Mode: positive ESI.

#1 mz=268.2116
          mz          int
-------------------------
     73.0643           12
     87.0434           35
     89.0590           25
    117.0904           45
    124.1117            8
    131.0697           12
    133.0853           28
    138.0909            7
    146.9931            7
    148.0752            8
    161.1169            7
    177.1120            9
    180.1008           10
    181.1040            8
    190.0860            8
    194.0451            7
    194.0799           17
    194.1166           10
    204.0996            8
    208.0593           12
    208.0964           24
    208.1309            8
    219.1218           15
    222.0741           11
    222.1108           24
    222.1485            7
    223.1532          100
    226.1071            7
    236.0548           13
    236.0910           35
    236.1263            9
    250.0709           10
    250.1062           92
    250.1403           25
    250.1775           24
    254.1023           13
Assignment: Ion C12H30NO5+, likely [M+NH4]+ of C12H26O5; structure open. Retention 3.2 min.

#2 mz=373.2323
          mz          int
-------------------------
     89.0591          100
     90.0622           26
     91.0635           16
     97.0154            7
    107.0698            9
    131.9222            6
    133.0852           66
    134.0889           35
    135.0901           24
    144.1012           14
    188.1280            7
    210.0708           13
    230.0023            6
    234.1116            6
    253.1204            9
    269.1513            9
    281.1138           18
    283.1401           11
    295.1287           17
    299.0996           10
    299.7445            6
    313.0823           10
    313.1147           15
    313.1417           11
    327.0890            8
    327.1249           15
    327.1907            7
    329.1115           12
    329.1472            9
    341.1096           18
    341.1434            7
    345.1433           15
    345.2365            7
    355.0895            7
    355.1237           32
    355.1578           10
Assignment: Tentative composition C18H33N2O6+. A better scan would help confirm this. Retention 3.2 min.

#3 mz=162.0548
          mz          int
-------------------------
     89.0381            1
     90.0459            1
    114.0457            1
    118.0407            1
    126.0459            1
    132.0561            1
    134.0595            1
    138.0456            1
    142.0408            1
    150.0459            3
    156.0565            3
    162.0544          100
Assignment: Ion formula C9H8NO2+; adduct and structure open. Retention 3.3 min.

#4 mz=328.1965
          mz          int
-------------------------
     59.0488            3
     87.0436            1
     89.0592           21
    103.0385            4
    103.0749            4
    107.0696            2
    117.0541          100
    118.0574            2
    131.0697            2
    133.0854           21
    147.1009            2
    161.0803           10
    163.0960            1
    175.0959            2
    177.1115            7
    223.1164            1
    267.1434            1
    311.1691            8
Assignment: [M+NH4]+ of C13H26O8, probably COC(=O)COCCOCCOCCOCCOCCO. Retention 3.4 min.
Possible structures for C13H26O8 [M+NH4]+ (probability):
  COC(=O)COCCOCCOCCOCCOCCO 73%
  something else 27%
Fragment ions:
  m/z 89.0592 C4H9O2+ from *CCOCCO
  m/z 103.0385 C4H7O3+
  m/z 103.0749 C5H11O2+
  m/z 117.0541 C5H9O3+
  m/z 133.0854 C6H13O3+ from *CCOCCOCCO
  m/z 161.0803 C7H13O4+
  m/z 177.1115 C8H17O4+ from *CCOCCOCCOCCO
  m/z 311.1691 C13H27O8+ (NH3 lost)

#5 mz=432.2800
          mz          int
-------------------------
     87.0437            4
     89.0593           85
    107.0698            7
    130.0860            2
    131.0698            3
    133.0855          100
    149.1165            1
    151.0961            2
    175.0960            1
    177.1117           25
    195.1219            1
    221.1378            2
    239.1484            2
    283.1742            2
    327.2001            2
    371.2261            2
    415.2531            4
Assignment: [M+NH4]+ of C18H38O10, probably Nonaethylene glycol, OCCOCCOCCOCCOCCOCCOCCOCCOCCO. Retention 3.5 min.
Possible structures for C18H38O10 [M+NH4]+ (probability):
  Nonaethylene glycol, OCCOCCOCCOCCOCCOCCOCCOCCOCCO 88%
  something else 12%
Fragment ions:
  m/z 87.0437 C4H7O2+
  m/z 89.0593 C4H9O2+ from *CCOCCO
  m/z 107.0698 C4H11O3+ from *OCCOCCO
  m/z 133.0855 C6H13O3+ from *CCOCCOCCO
  m/z 177.1117 C8H17O4+ from *CCOCCOCCOCCO
  m/z 415.2531 C18H39O10+ (NH3 lost)

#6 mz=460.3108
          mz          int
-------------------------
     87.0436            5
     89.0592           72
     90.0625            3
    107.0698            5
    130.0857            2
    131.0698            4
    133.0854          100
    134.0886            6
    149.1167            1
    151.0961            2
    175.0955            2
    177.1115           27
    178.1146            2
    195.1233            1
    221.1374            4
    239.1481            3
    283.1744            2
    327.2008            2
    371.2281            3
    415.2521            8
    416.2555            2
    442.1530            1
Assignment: [M+NH4]+ of C20H42O10; best candidate, uncertain: PEG-10EO, CCOCCOCCOCCOCCOCCOCCOCCOCCOCCO. Retention 3.5 min.
Possible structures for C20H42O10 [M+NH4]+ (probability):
  PEG-10EO, CCOCCOCCOCCOCCOCCOCCOCCOCCOCCO 55%
  something else 45%
Fragment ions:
  m/z 87.0436 C4H7O2+
  m/z 89.0592 C4H9O2+
  m/z 107.0698 C4H11O3+
  m/z 133.0854 C6H13O3+
  m/z 177.1115 C8H17O4+
  m/z 415.2521 C18H39O10+ (C2H7N lost)

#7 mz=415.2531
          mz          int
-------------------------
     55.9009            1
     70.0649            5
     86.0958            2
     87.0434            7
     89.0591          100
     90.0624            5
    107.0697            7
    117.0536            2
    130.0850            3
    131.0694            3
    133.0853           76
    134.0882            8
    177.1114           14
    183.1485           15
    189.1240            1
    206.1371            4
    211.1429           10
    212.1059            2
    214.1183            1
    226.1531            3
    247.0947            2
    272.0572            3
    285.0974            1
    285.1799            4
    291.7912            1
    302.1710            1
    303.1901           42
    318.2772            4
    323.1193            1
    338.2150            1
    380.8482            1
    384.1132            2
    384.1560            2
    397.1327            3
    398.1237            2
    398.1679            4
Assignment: [M+H]+ of C18H38O10, probably Nonaethylene glycol, OCCOCCOCCOCCOCCOCCOCCOCCOCCO. A better scan would help confirm this. Retention 3.5 min.
Possible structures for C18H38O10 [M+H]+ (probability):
  Nonaethylene glycol, OCCOCCOCCOCCOCCOCCOCCOCCOCCO 76%
  something else 24%
Fragment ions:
  m/z 87.0434 C4H7O2+
  m/z 89.0591 C4H9O2+ from *CCOCCO
  m/z 107.0697 C4H11O3+ from *OCCOCCO
  m/z 133.0853 C6H13O3+ from *CCOCCOCCO
  m/z 177.1114 C8H17O4+ from *CCOCCOCCOCCO

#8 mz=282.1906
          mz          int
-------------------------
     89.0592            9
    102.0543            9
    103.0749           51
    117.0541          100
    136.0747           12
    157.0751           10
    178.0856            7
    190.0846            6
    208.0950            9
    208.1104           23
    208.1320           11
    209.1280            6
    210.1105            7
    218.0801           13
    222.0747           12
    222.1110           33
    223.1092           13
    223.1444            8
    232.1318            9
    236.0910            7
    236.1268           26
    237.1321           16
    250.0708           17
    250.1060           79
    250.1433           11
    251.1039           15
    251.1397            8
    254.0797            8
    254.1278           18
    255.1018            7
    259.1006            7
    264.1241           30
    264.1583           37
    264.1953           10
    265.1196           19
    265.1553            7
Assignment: Ion C12H28NO6+, likely [M+NH4]+ of C12H24O6; structure open. Retention 3.5 min.

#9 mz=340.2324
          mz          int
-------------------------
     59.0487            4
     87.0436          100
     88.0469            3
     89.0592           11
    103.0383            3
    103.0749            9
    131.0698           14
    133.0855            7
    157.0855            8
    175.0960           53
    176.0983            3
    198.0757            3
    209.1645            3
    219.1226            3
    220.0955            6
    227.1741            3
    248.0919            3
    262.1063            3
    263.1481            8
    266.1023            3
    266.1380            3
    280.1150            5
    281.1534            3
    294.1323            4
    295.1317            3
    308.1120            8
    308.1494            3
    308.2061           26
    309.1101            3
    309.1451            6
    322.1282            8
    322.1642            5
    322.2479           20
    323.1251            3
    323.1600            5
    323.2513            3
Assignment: Tentative composition C15H34NO7+. A better scan would help confirm this. Retention 3.6 min.
Fragment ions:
  m/z 87.0436 C4H7O2+
  m/z 89.0592 C4H9O2+
  m/z 103.0749 C5H11O2+
  m/z 131.0698 C6H11O3+
  m/z 133.0855 C6H13O3+
  m/z 157.0855 C8H13O3+
  m/z 175.0960 C8H15O4+
  m/z 263.1481 C12H23O6+ (C3H11NO lost)
  m/z 308.2061 C14H30NO6+ (CH4O lost)

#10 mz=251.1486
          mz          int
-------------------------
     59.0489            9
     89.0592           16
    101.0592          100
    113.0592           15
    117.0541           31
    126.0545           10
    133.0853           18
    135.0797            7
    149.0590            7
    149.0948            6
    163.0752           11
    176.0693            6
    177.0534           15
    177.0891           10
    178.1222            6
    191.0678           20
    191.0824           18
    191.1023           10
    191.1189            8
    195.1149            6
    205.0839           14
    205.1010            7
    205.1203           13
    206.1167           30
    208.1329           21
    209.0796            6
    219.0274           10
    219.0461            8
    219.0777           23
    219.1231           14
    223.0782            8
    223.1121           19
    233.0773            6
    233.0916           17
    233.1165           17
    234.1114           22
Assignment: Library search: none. No formula scored well. Small ions: 133.0853 C6H13O3+, 126.0545 C6H8NO2+, 117.0541 C5H9O3+, 101.0592 C5H9O2+, 89.0592 C4H9O2+, 59.0489 C3H7O+. Possible markers: 133.0853 (polyethylene glycol unit), 89.0592 (polyethylene glycol unit). Retention 3.6 min.

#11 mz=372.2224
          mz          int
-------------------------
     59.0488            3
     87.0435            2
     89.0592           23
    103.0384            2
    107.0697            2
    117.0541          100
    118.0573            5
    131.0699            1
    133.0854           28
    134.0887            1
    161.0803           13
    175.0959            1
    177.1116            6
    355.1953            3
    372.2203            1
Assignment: [M+NH4]+ of C15H30O9, probably COC(=O)COCCOCCOCCOCCOCCOCCO. Likely class: Carboxylic acids and derivatives. Retention 3.7 min.
Possible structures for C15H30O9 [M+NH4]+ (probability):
  COC(=O)COCCOCCOCCOCCOCCOCCO 73%
  O=C(O)CCOCCOCCOCCOCCOCCOCCO 5%
  something else 22%
Fragment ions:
  m/z 89.0592 C4H9O2+ from *CCOCCO
  m/z 117.0541 C5H9O3+
  m/z 133.0854 C6H13O3+ from *CCOCCOCCO
  m/z 161.0803 C7H13O4+
  m/z 177.1116 C8H17O4+ from *CCOCCOCCOCCO
  m/z 372.2203 C15H34NO9+ (precursor)

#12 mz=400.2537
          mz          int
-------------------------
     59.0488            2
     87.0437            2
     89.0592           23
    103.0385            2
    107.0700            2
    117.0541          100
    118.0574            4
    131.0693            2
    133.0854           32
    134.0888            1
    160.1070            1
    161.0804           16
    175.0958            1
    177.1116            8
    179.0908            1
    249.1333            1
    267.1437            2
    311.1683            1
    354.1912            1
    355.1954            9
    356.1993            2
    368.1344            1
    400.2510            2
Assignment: Ion C17H38NO9+, likely [M+NH4]+ of C17H34O9; structure open. Retention 3.7 min.
Possible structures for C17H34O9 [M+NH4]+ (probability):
  CCOCCOCCOCCOCCOCCOCCOCC(=O)OC 50%
  CCOC(=O)CCOCCOCCOCCOCCOCCOCCO 14%
  something else 36%
Fragment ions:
  m/z 89.0592 C4H9O2+
  m/z 117.0541 C5H9O3+
  m/z 133.0854 C6H13O3+
  m/z 161.0804 C7H13O4+
  m/z 177.1116 C8H17O4+
  m/z 355.1954 C15H31O9+ (C2H7N lost)
  m/z 400.2510 C17H38NO9+ (precursor)

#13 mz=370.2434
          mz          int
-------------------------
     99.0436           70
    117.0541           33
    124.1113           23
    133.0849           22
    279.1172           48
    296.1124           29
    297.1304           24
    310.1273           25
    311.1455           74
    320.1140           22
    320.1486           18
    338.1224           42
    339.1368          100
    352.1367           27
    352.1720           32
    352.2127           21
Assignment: Tentative composition C16H36NO8+. This ion alone may not settle the call. Retention 3.8 min.

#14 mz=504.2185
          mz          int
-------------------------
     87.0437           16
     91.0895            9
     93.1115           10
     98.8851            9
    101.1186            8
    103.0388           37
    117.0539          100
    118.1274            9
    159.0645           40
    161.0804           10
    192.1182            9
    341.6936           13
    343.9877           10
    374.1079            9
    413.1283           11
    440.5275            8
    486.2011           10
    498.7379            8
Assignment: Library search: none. No formula scored well. Small ions: 161.0804 C7H13O4+, 159.0645 C7H11O4+, 117.0539 C5H9O3+, 103.0388 C4H7O3+, 87.0437 C4H7O2+. Retention 3.8 min.

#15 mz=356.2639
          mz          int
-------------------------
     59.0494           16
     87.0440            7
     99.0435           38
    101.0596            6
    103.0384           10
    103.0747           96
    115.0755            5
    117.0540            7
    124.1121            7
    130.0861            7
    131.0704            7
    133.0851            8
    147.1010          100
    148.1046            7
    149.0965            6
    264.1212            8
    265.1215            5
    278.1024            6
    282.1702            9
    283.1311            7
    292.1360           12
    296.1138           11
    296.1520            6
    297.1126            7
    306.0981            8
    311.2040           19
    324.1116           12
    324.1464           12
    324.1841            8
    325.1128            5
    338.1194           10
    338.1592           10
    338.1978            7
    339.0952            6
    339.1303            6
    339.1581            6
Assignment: Tentative composition C16H38NO7+. Retention 3.8 min.
Possible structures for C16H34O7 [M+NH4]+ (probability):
  COCCOCCOCCCCOCCOCCOCCOC 29%
  COCCOCCOCCOCCOCCOCCOC(C)C 3%
  something else 68%
Fragment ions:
  m/z 59.0494 C3H7O+
  m/z 87.0440 C4H7O2+
  m/z 99.0435 C5H7O2+
  m/z 101.0596 C5H9O2+
  m/z 103.0384 C4H7O3+
  m/z 103.0747 C5H11O2+
  m/z 115.0755 C6H11O2+
  m/z 117.0540 C5H9O3+
  m/z 131.0704 C6H11O3+
  m/z 133.0851 C6H13O3+
  m/z 147.1010 C7H15O3+

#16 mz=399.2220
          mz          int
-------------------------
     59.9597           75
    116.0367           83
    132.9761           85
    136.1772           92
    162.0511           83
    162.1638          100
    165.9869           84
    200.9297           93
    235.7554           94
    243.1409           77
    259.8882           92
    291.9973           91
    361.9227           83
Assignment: Ion formula C17H35O10+; adduct and structure open. A better scan would help confirm this. Retention 3.9 min.

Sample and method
Source given for the study: environmental samples
Mass spectrometer: LTQ Orbitrap Elite
Material: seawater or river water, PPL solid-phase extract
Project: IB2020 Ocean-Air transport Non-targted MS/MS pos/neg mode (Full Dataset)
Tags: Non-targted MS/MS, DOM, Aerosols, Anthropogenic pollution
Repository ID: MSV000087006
